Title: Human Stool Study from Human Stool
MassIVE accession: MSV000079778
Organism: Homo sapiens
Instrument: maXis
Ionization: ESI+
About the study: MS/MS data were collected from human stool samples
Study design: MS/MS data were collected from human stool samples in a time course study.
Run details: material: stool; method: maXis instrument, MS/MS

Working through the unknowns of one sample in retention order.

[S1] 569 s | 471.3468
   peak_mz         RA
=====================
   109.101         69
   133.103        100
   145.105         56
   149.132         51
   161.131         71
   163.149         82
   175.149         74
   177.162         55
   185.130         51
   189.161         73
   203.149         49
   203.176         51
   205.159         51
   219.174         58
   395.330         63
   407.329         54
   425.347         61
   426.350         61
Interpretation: C30H47O4+; most likely C30H46O4 as [M+H]+. No structure assigned.
Ranked candidates for C30H46O4 [M+H]+: 6% CC1(C)CCC2(C(=O)O)CCC3(C)C(=CCC4C5(C)CCC(=O)C(C)(CO)C5CCC43C)C2C1; 5% C=C(C)C1CCC2(C(=O)O)CCC3(C)C(CCC4C5(C)CCC(=O)C(C)(C)C5C(O)CC43C)C12; 5% CC1CCC2(C(=O)O)CCC3(C=O)C(=CCC4C5(C)CCC(O)C(C)(C)C5CCC43C)C2C1C; 84% not listed
Peak assignments: 109.101 = C8H13+; 133.103 = C10H13+; 149.132 = C11H17+; 161.131 = C12H17+; 163.149 = C12H19+; 175.149 = C13H19+; 177.162 = C13H21+; 185.130 = C14H17+; 205.159 = C14H21O+; 219.174 = C15H23O+; 395.330 = C28H43O+ (C2H4O3 lost); 407.329 = C29H43O+ (CH2O2 + H2O lost)

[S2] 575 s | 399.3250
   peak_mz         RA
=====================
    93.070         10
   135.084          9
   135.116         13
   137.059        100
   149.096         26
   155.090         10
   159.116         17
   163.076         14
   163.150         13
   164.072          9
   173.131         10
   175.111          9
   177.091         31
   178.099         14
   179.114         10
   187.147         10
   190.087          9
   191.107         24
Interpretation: Ion formula probably C27H43O2+.
Peak assignments: 93.070 = C7H9+; 135.116 = C10H15+; 137.059 = C8H9O2+; 149.096 = C10H13O+; 159.116 = C12H15+; 163.076 = C10H11O2+; 163.150 = C12H19+; 173.131 = C13H17+; 175.111 = C12H15O+; 177.091 = C11H13O2+; 187.147 = C14H19+; 191.107 = C12H15O2+

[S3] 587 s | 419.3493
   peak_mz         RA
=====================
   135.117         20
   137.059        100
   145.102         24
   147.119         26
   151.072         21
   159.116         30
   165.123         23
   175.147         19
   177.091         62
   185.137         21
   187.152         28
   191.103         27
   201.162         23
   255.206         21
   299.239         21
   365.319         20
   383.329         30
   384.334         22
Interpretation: Ion formula probably C27H47O3+.
Ranked candidates for C27H46O3 [M+H]+: 7% 24,26-dihydroxycholesterol, CC(CO)C(O)CCC(C)C1CCC2C3CC=C4CC(O)CCC4(C)C3CCC12C; 6% CC(C)=CCCC(C)C1CCC2C3C(O)CC4CC(O)CCC4(C)C3CC(O)C12C; 87% not listed
Peak assignments: 135.117 = C10H15+; 137.059 = C8H9O2+; 145.102 = C11H13+; 147.119 = C11H15+; 159.116 = C12H15+; 175.147 = C13H19+; 177.091 = C11H13O2+; 201.162 = C15H21+; 365.319 = C27H41+ (3 H2O lost); 383.329 = C27H43O+ (2 H2O lost)

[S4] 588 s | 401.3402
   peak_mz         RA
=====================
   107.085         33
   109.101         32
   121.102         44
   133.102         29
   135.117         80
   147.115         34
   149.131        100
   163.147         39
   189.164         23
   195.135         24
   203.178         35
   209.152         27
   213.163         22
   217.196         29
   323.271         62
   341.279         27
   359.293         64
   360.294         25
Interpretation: Ion formula probably C27H45O2+. Another ion of the same compound would help confirm this.
Peak assignments: 107.085 = C8H11+; 109.101 = C8H13+; 121.102 = C9H13+; 133.102 = C10H13+; 135.117 = C10H15+; 147.115 = C11H15+; 149.131 = C11H17+; 163.147 = C12H19+; 189.164 = C14H21+; 203.178 = C15H23+ (C12H22O2 lost); 209.152 = C13H21O2+ (C14H24 lost); 213.163 = C16H21+ (C11H24O2 lost); 217.196 = C16H25+ (C11H20O2 lost); 323.271 = C24H35+ (C3H10O2 lost); 359.293 = C24H39O2+ (C3H6 lost)

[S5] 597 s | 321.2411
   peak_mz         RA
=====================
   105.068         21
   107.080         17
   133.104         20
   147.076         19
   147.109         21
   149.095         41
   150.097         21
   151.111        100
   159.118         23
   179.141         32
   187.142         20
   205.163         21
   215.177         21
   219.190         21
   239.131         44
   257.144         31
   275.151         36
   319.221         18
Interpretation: Ion formula probably C20H33O3+. Some main peaks are unassigned, so the spectrum may be mixed.

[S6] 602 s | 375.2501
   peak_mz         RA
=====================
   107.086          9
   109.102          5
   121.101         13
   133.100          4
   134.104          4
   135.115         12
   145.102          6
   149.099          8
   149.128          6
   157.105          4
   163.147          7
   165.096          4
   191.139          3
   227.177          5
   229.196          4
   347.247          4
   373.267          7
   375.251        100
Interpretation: Ion formula probably C23H35O4+. A better scan would help confirm this.

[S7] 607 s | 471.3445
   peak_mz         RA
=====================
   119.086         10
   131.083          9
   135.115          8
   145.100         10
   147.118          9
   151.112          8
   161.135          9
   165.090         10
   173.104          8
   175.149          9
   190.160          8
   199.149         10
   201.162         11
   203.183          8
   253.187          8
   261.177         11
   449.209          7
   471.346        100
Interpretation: Ion formula probably C30H47O4+. A better scan would help confirm this.

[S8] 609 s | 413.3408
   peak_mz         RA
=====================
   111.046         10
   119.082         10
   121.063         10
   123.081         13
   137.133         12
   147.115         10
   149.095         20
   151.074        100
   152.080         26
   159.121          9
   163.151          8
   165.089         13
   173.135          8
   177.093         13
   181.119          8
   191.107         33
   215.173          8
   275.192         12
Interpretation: Tentatively CC(C)=CCCC(C)CCCC(C)=CCCC1(C)CCc2cc(O)c(C)c(C)c2O1 or a related isomer (C28H44O2, [M+H]+). Class: Prenol lipids. A better scan would help confirm this.
Ranked candidates for C28H44O2 [M+H]+: 28% CC(C)=CCCC(C)CCCC(C)=CCCC1(C)CCc2cc(O)c(C)c(C)c2O1; 16% CC(=CCCC1(C)CCc2c(C)c(O)cc(C)c2O1)CCC=C(C)CCCC(C)C; 3% C=CC(C(C)CCC=C(C)CCCC(C)C)C1(C)CCc2c(C)c(O)cc(C)c2O1; 53% not listed
Peak assignments: 111.046 = C6H7O2+; 121.063 = C8H9O+; 123.081 = C8H11O+; 137.133 = C10H17+; 147.115 = C11H15+; 149.095 = C10H13O+; 151.074 = C9H11O2+; 191.107 = C12H15O2+

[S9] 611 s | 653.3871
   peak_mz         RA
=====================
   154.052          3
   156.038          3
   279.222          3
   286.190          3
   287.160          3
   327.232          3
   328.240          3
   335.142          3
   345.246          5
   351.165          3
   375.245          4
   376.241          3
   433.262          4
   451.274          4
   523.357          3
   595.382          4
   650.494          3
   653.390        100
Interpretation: C33H58NaO11+; most likely C33H58O11 as [M+Na]+. No structure assigned. Another ion of the same compound would help confirm this.
Peak assignments: 287.160 = C16H24NaO3+; 345.246 = C22H33O3+; 451.274 = C25H39O7+; 653.390 = precursor

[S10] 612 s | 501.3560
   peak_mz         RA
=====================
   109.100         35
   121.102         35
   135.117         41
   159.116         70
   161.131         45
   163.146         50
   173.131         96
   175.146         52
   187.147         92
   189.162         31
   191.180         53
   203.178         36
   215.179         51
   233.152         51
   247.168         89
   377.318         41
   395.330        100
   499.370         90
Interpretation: C31H49O5+; most likely C31H48O5 as [M+H]+. No structure assigned. Class: Prenol lipids.
Peak assignments: 109.100 = C8H13+; 121.102 = C9H13+; 135.117 = C10H15+; 159.116 = C12H15+; 161.131 = C12H17+; 163.146 = C12H19+; 173.131 = C13H17+; 187.147 = C14H19+; 189.162 = C14H21+; 191.180 = C14H23+; 203.178 = C15H23+; 215.179 = C16H23+; 233.152 = C15H21O2+; 247.168 = C16H23O2+; 377.318 = C28H41+ (C3H8O5 lost); 395.330 = C28H43O+ (C3H6O4 lost)

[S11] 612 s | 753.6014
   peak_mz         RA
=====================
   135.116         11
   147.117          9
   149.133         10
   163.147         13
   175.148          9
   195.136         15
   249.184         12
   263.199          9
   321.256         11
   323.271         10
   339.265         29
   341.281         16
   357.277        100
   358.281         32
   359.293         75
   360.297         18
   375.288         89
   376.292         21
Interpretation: Ion formula probably C48H81O6+. Class: Steroids and steroid derivatives.
Peak assignments: 135.116 = C10H15+; 147.117 = C11H15+; 149.133 = C11H17+; 163.147 = C12H19+; 175.148 = C13H19+; 195.136 = C12H19O2+; 249.184 = C16H25O2+; 263.199 = C17H27O2+; 321.256 = C24H33+; 323.271 = C24H35+; 339.265 = C24H35O+; 341.281 = C24H37O+; 357.277 = C24H37O2+; 359.293 = C24H39O2+; 375.288 = C24H39O3+

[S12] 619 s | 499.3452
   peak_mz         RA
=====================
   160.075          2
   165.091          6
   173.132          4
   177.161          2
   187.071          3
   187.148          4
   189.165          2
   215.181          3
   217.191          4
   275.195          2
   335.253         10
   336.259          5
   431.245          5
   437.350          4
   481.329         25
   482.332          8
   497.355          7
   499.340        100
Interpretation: C29H48NaO5+; most likely C29H48O5 as [M+Na]+. No structure assigned. Class: Prenol lipids. A better scan would help confirm this.
Ranked candidates for C29H48O5 [M+Na]+: 18% CC1=C(C)C(=O)C(CCC(C)(O)CCCC(C)CCCC(C)CCCC(C)C(=O)O)=C(C)C1=O; 13% Cc1c(C)c2c(c(C)c1O)CCC(C)(CCCC(C)CCCC(C)(O)CCCC(C)C(=O)O)O2 (in silico); 69% not listed
Peak assignments: 165.091 = C10H13O2+; 173.132 = C13H17+; 187.071 = C10H12NaO2+; 189.165 = C14H21+; 215.181 = C16H23+; 275.195 = C16H28NaO2+; 335.253 = C19H36NaO3+ (C10H12O2 lost); 481.329 = C29H46NaO4+ (H2O lost); 499.340 = precursor

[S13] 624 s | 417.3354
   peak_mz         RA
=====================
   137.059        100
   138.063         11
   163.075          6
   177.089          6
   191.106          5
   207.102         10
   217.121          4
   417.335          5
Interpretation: Ion formula probably C27H45O3+. A better scan would help confirm this.
Peak assignments: 137.059 = C8H9O2+; 163.075 = C10H11O2+; 191.106 = C12H15O2+; 207.102 = C12H15O3+; 217.121 = C14H17O2+; 417.335 = precursor

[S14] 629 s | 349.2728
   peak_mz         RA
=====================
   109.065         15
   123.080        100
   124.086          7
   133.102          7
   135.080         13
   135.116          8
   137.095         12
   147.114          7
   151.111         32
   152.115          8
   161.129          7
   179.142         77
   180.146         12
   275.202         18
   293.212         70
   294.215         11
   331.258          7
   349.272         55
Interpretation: C22H37O3+; most likely C22H36O3 as [M+H]+. No structure assigned.
Ranked candidates for C22H36O3 [M+H]+: 30% CCCC=Cc1oc(CCCCCCCCCCC(=O)O)c(C)c1C; 70% not listed
Peak assignments: 109.065 = C7H9O+; 123.080 = C8H11O+; 133.102 = C10H13+; 135.080 = C9H11O+; 135.116 = C10H15+; 137.095 = C9H13O+; 151.111 = C10H15O+ (C12H22O2 lost); 179.142 = C12H19O+ (C10H18O2 lost); 275.202 = C18H27O2+ (C4H10O lost); 293.212 = C18H29O3+ (C4H8 lost); 349.272 = precursor

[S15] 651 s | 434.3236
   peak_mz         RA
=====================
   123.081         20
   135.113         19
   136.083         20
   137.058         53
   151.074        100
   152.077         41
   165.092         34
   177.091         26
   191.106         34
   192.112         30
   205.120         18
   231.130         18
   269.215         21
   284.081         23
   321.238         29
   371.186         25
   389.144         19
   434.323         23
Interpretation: Ion formula probably C26H44NO4+. A better scan would help confirm this.

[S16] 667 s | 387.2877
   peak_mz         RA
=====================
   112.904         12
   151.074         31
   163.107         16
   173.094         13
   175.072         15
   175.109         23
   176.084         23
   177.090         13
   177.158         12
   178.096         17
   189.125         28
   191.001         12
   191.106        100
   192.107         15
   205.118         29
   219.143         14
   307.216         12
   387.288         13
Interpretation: Ion formula probably C25H39O3+. A better scan would help confirm this. Some main peaks are unassigned, so the spectrum may be mixed.

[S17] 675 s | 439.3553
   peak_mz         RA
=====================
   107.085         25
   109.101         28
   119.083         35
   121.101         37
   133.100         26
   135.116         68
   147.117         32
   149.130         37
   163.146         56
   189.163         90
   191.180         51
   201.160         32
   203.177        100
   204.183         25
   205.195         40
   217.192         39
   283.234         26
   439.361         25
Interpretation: The ion is C30H47O2+. A better scan would help confirm this.
Peak assignments: 107.085 = C8H11+; 109.101 = C8H13+; 121.101 = C9H13+; 133.100 = C10H13+; 135.116 = C10H15+; 147.117 = C11H15+; 163.146 = C12H19+; 189.163 = C14H21+; 191.180 = C14H23+; 203.177 = C15H23+; 205.195 = C15H25+; 439.361 = precursor

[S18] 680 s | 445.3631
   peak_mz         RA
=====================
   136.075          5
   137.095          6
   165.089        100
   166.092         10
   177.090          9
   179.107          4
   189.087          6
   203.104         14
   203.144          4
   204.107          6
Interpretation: Ion formula probably C29H49O3+. Class: Prenol lipids.
Ranked candidates for C29H48O3 [M+H]+: 30% Cc1c(C)c2c(c(C)c1O)CC(=O)C(C)(CCCC(C)CCCC(C)CCCC(C)C)O2; 8% Cc1c(C)c2c(c(C=O)c1O)CCC(C)(CCCC(C)CCCC(C)CCCC(C)C)O2; 7% CC(=CCc1c(C)c(O)c(C)c(C)c1O)C(=O)CCC(C)CCCC(C)CCCC(C)C; 55% not listed
Peak assignments: 137.095 = C9H13O+; 165.089 = C10H13O2+; 177.090 = C11H13O2+; 179.107 = C11H15O2+; 203.104 = C13H15O2+; 203.144 = C14H19O+

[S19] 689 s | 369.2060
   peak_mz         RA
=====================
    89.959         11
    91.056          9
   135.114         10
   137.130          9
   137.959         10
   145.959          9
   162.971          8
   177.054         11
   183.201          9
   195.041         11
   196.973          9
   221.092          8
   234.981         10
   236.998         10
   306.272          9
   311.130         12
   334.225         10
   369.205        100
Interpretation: Ion formula probably C18H34NaO4S+. Another ion of the same compound would help confirm this.

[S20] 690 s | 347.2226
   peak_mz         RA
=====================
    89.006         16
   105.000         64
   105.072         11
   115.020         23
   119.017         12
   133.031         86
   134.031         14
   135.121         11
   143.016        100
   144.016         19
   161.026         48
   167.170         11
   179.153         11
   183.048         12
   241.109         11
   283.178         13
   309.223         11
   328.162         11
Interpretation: Ion formula probably C18H35O4S+. A better scan would help confirm this.
Peak assignments: 89.006 = C3H5OS+; 105.000 = C3H5O2S+; 115.020 = C5H7OS+; 119.017 = C4H7O2S+; 133.031 = C5H9O2S+; 143.016 = C6H7O2S+; 161.026 = C6H9O3S+ (C12H26O lost); 183.048 = C9H11O2S+ (C9H24O2 lost)

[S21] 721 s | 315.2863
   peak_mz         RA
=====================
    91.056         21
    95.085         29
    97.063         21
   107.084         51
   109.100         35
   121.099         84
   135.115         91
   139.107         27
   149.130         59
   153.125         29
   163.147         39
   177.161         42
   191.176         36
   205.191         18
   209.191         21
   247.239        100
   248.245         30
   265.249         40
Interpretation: C19H39O3+; most likely C19H38O3 as [M+H]+. No structure assigned. Class: Fatty Acyls.
Peak assignments: 91.056 = C7H7+; 95.085 = C7H11+; 97.063 = C6H9O+; 107.084 = C8H11+; 109.100 = C8H13+; 135.115 = C10H15+ (C9H24O3 lost); 163.147 = C12H19+ (C7H20O3 lost); 247.239 = C18H31+ (CH8O3 lost); 265.249 = C18H33O+ (CH6O2 lost)

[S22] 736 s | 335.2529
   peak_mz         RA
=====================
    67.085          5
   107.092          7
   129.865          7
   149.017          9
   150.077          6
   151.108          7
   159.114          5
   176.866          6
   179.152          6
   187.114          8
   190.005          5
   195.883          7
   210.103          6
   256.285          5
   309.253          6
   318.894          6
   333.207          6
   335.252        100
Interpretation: Ion formula probably C19H36NaO3+. Another ion of the same compound would help confirm this.

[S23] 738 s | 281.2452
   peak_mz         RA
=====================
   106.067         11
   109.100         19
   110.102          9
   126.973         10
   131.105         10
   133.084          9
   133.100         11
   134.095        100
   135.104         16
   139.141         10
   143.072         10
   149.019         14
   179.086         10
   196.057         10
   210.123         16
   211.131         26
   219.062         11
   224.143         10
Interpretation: Ion formula probably C18H33O2+. A better scan would help confirm this. Some main peaks are unassigned, so the spectrum may be mixed.

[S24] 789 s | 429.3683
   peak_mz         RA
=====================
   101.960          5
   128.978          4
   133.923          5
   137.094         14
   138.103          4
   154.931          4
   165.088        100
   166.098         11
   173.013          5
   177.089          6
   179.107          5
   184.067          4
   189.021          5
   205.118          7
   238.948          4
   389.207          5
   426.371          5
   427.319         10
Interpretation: Ion formula probably C29H49O2+. Some main peaks are unassigned, so the spectrum may be mixed.

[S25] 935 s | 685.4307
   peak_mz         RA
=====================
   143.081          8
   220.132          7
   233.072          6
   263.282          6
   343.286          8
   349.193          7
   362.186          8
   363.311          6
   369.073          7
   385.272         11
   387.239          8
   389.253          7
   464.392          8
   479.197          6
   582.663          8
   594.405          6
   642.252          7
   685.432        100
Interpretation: Ion formula probably C42H63NaO4P+. Another ion of the same compound would help confirm this.
